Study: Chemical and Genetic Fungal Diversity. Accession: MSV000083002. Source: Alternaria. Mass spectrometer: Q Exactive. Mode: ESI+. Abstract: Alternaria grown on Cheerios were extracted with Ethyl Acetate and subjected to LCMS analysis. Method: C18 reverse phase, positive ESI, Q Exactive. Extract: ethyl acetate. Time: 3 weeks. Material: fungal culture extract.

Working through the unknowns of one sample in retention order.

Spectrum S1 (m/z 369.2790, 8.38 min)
>10%: m/z 369.2787 [precursor],308.2948,351.2682 [C25H35O+ (loss of H2O)],323.2731 [C24H35+ (loss of CH2O2)],309.2981,81.0700 [C6H9+],95.0856 [C7H11+],107.0856 [C8H11+]
<10%: m/z 86.0601,135.1169 [C10H15+]
Call: The ion is C25H37O2+. (p = 0.94)

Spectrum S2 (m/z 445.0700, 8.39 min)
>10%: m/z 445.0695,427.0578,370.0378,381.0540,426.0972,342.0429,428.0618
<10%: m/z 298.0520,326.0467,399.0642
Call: Tentative composition C20H17N2O8S+.

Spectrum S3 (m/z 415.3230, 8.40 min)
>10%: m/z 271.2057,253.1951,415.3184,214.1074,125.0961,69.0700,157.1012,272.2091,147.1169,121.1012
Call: Fragments with one fitting formula: 157.1012 C12H13+, 147.1169 C11H15+, 125.0961 C8H13O+, 121.1012 C9H13+, 69.0700 C5H9+.
